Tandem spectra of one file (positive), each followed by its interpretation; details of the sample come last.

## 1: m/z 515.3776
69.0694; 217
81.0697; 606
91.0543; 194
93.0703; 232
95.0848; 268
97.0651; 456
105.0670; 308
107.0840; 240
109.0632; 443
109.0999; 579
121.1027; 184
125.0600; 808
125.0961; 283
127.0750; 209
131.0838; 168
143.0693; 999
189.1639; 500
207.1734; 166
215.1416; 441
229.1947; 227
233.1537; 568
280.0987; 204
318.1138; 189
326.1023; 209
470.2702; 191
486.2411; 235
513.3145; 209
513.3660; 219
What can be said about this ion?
Ion formula probably C32H51O5+. tR 9.9 min.
Peak assignments: 69.0694 C5H9+; 81.0697 C6H9+; 91.0543 C7H7+; 93.0703 C7H9+; 95.0848 C7H11+; 97.0651 C6H9O+; 109.0999 C8H13+; 125.0600 C7H9O2+; 125.0961 C8H13O+; 127.0750 C7H11O2+; 143.0693 C7H11O3+; 189.1639 C14H21+; 207.1734 C14H23O+; 215.1416 C15H19O+; 229.1947 C17H25+; 233.1537 C15H21O2+

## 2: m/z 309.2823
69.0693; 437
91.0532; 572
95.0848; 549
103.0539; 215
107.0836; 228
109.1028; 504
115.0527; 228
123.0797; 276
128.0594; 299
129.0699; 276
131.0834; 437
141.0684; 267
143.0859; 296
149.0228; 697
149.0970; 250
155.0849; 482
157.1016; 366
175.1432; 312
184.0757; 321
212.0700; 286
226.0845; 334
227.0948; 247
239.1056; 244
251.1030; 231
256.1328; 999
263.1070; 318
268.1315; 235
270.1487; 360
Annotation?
Small ions: 103.0539 C8H7+, 95.0848 C7H11+, 69.0693 C5H9+. No confident formula. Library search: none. tR 9.9 min.

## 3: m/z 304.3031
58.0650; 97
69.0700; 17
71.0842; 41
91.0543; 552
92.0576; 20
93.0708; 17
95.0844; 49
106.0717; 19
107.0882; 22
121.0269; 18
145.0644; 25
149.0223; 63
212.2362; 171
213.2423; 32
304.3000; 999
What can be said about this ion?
Composition C21H38N+; not identified further. Class: Benzene and substituted derivatives. This scan alone may not settle the call. tR 10.0 min.
Peak assignments: 58.0650 C3H8N+; 91.0543 C7H7+; 95.0844 C7H11+; 212.2362 C14H30N+ (loss of C7H8); 304.3000 C21H38N+ (precursor)

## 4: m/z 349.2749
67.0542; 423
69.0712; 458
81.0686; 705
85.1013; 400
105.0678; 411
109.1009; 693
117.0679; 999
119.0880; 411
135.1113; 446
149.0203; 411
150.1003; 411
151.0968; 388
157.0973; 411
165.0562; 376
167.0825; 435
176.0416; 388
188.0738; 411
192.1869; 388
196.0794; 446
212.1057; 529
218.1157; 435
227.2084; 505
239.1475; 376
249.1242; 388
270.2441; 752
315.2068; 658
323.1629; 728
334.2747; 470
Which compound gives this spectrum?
Ion formula probably C20H38NaO3+. Another ion of the same compound would help confirm this. tR 10.0 min.

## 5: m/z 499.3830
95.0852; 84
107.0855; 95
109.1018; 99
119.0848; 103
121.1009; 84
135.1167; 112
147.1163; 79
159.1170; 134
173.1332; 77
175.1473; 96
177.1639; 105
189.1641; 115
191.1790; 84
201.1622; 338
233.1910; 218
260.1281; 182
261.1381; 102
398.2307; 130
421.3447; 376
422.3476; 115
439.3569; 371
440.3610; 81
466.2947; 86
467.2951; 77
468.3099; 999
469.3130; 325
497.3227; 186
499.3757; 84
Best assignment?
Composition C32H51O4+; not identified further. Some main peaks are unassigned, so the spectrum may be mixed. tR 10.0 min.

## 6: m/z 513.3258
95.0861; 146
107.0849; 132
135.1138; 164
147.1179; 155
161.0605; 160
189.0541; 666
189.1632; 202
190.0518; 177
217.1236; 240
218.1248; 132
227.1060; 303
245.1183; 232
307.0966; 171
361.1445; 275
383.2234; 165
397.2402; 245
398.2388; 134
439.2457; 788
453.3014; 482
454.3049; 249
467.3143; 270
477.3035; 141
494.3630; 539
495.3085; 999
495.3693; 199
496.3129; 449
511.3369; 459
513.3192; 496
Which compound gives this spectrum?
Ion formula probably C31H45O6+. tR 10.0 min.
Peak assignments: 95.0861 C7H11+; 107.0849 C8H11+; 161.0605 C10H9O2+; 189.0541 C11H9O3+; 189.1632 C14H21+; 227.1060 C15H15O2+; 245.1183 C15H17O3+; 383.2234 C24H31O4+; 439.2457 C27H35O5+ (loss of C4H10O); 453.3014 C29H41O4+ (loss of C2H4O2); 454.3049 C29H42O4+•; 467.3143 C30H43O4+ (loss of CH2O2); 495.3085 C31H43O5+ (loss of H2O); 513.3192 C31H45O6+ (precursor)
Possible structures for C31H44O6 [M+H]+ (probability): Glyuranolide, COC(=O)C12CCC3(C)C4CC(C)(CC3C1=CC(=O)C1C3(C)CCC(O)C(C)(C)C3CCC12C)C(=O)O4 38%; something else 62%

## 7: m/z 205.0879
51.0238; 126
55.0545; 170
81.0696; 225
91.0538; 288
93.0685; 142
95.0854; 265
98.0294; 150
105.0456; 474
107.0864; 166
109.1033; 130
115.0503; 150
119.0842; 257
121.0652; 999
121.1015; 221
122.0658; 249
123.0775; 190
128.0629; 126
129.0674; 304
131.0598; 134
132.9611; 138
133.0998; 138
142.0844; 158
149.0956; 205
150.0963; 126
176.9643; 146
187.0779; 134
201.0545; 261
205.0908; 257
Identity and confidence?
C12H13O3+; most likely C12H12O3 as [M+H]+. No structure assigned. tR 10.0 min.

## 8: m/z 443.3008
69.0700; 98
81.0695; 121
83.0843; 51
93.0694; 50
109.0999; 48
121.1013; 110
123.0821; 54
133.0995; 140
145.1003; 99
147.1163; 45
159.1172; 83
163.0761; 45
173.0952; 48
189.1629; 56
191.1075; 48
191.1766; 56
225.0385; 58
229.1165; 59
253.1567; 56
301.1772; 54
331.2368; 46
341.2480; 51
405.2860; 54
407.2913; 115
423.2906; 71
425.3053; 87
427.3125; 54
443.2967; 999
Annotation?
Ion formula probably C22H44NaO7+. Another ion of the same compound would help confirm this. tR 10.1 min.
Peak assignments: 69.0700 C5H9+; 81.0695 C6H9+; 83.0843 C6H11+; 93.0694 C7H9+; 109.0999 C8H13+; 121.1013 C9H13+; 145.1003 C11H13+; 147.1163 C11H15+; 159.1172 C12H15+; 163.0761 C10H11O2+; 173.0952 C12H13O+; 189.1629 C14H21+; 191.1075 C12H15O2+; 405.2860 C21H41O7+ (loss of CH3Na); 443.2967 C22H44NaO7+ (precursor)

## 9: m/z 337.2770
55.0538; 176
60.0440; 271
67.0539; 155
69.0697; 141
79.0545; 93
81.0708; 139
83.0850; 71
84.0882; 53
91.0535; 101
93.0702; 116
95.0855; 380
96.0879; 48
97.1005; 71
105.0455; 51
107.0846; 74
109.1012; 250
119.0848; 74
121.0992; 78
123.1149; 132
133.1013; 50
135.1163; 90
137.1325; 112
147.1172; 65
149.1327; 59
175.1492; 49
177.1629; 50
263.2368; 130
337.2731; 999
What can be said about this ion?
Ion formula probably C21H37O3+. tR 10.1 min.
Peak assignments: 55.0538 C4H7+; 67.0539 C5H7+; 69.0697 C5H9+; 79.0545 C6H7+; 81.0708 C6H9+; 83.0850 C6H11+; 91.0535 C7H7+; 93.0702 C7H9+; 95.0855 C7H11+; 97.1005 C7H13+; 107.0846 C8H11+; 109.1012 C8H13+; 119.0848 C9H11+; 133.1013 C10H13+; 135.1163 C10H15+; 137.1325 C10H17+; 147.1172 C11H15+; 149.1327 C11H17+; 177.1629 C13H21+; 263.2368 C18H31O+ (loss of C3H6O2); 337.2731 C21H37O3+ (precursor)
Possible structures for C21H36O3 [M+H]+ (probability): Pregnanetriol, CC(O)C1(O)CCC2C3CCC4CC(O)CCC4(C)C3CCC21C 10%; 2-oxopropyl (9Z,12Z)-octadeca-9,12-dienoate, CCCCCC=CCC=CCCCCCCCC(=O)OCC(C)=O 4%; something else 86%

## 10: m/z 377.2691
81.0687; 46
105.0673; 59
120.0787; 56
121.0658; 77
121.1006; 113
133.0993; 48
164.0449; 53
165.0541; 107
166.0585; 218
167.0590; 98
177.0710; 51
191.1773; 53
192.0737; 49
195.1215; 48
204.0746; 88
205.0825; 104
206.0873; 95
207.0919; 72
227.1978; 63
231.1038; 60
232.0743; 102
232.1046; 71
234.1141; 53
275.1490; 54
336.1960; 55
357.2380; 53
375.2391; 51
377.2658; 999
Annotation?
Composition C21H38NaO4+; not identified further. Another ion of the same compound would help confirm this. tR 10.1 min.

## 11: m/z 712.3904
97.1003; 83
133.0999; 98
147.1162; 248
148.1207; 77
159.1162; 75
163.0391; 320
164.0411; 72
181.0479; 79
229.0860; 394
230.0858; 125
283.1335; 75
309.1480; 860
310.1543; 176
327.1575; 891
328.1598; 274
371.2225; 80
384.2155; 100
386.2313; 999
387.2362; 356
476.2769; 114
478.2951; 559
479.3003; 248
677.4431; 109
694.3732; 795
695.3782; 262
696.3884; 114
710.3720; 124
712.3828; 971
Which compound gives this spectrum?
Neutral losses: H2O to 694.3732. Small ions: 159.1162 C12H15+, 147.1162 C11H15+, 97.1003 C7H13+. Tentative formulas, best first: C43H54NO8+ (92% of fragment height). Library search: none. tR 10.1 min.

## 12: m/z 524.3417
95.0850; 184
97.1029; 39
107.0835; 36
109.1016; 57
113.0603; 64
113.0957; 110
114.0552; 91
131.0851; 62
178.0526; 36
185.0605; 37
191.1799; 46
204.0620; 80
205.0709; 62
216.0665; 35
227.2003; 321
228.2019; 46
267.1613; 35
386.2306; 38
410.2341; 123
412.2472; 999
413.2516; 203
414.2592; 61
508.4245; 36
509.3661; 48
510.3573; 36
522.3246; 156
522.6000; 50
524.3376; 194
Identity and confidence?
Small ions: 131.0851 C10H11+, 114.0552 C5H8NO2+, 113.0603 C6H9O2+, 109.1016 C8H13+, 95.0850 C7H11+. No confident formula. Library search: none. tR 10.1 min.

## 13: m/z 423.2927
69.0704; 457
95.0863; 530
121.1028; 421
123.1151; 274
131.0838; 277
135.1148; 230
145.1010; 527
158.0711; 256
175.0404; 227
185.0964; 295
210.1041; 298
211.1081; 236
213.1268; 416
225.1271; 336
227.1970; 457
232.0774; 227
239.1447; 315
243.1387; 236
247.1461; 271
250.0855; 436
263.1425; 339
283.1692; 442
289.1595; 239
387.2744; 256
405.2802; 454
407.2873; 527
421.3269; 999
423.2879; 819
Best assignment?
Ion formula probably C28H39O3+. tR 10.2 min.

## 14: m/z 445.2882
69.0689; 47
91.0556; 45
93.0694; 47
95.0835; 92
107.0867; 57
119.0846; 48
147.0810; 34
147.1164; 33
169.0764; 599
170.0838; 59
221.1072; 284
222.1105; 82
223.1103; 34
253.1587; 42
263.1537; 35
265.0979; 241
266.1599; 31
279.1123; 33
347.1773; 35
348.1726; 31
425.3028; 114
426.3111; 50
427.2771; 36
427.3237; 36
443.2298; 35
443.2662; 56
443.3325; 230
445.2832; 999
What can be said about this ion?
Small ions: 147.1164 C11H15+, 119.0846 C9H11+, 93.0694 C7H9+, 69.0689 C5H9+. No confident formula. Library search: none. tR 10.3 min.

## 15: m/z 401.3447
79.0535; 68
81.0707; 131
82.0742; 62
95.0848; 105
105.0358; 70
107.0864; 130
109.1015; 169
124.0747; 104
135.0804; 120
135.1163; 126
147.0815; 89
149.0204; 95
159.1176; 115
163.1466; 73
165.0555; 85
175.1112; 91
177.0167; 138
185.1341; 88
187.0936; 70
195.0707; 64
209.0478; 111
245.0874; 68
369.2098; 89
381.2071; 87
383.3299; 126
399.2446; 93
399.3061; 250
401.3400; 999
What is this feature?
Composition C27H45O2+; not identified further. tR 10.3 min.

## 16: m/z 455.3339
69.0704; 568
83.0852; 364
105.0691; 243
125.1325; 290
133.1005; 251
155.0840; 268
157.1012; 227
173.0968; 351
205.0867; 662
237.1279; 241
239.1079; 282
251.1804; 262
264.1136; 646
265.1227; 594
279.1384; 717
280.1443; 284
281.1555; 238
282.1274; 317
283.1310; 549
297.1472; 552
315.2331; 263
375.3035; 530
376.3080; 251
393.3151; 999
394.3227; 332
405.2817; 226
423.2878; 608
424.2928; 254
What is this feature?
Small ions: 157.1012 C12H13+, 133.1005 C10H13+, 125.1325 C9H17+, 105.0691 C8H9+, 83.0852 C6H11+, 69.0704 C5H9+. No confident formula. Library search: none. tR 10.4 min.

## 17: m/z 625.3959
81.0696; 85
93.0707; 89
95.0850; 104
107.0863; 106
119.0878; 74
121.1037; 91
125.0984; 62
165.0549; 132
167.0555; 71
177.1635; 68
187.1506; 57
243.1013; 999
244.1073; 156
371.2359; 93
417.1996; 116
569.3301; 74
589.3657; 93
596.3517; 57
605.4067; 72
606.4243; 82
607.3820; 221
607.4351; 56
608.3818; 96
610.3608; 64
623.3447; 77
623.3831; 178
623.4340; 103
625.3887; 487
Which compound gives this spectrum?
Small ions: 107.0863 C8H11+, 95.0850 C7H11+, 93.0707 C7H9+, 81.0696 C6H9+. Tentative formulas, best first: C38H57O5S+ (65% of fragment height). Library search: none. tR 10.4 min.

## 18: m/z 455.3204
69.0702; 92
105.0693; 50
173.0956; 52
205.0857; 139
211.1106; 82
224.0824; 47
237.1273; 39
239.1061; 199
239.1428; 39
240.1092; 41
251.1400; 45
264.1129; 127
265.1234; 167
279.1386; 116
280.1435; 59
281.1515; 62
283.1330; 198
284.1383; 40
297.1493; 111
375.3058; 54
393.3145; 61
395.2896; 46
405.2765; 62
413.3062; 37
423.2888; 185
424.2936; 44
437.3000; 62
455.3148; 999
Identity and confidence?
Ion formula probably C29H43O4+. tR 10.4 min.
Peak assignments: 69.0702 C5H9+; 105.0693 C8H9+; 173.0956 C12H13O+; 205.0857 C12H13O3+; 211.1106 C15H15O+; 224.0824 C15H12O2+•; 237.1273 C17H17O+; 239.1061 C16H15O2+; 239.1428 C17H19O+; 280.1435 C19H20O2+•; 281.1515 C19H21O2+; 283.1330 C18H19O3+; 297.1493 C19H21O3+; 375.3058 C28H39+ (loss of CH4O4); 393.3145 C28H41O+ (loss of CH2O3); 405.2765 C28H37O2+ (loss of CH6O2); 413.3062 C27H41O3+ (loss of C2H2O); 423.2888 C28H39O3+ (loss of CH4O); 455.3148 C29H43O4+ (precursor)

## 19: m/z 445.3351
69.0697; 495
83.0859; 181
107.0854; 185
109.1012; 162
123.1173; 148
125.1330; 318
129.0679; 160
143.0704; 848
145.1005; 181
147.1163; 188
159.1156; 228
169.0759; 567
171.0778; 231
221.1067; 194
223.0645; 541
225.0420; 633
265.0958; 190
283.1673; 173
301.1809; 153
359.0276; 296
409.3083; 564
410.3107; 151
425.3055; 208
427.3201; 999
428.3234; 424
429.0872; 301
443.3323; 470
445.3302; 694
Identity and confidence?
Ion formula probably C28H45O4+. tR 10.4 min.
Peak assignments: 69.0697 C5H9+; 83.0859 C6H11+; 107.0854 C8H11+; 109.1012 C8H13+; 123.1173 C9H15+; 125.1330 C9H17+; 143.0704 C7H11O3+; 145.1005 C11H13+; 147.1163 C11H15+; 159.1156 C12H15+; 301.1809 C19H25O3+; 409.3083 C28H41O2+ (loss of 2 H2O); 427.3201 C28H43O3+ (loss of H2O); 445.3302 C28H45O4+ (precursor)

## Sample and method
Sample origin: Stachybotrys
Instrument: Xevo G2 Q-Tof
Study design: Saprobic Stachybotrys fungi isolated from semi-arid regions of Brazil were cultured with different additives, likely to induce spirolactam/spirolactone metabolites. Each treatment has a matching blank (medium) sample.
Treatment: alanine
Title: Stachybotrys at
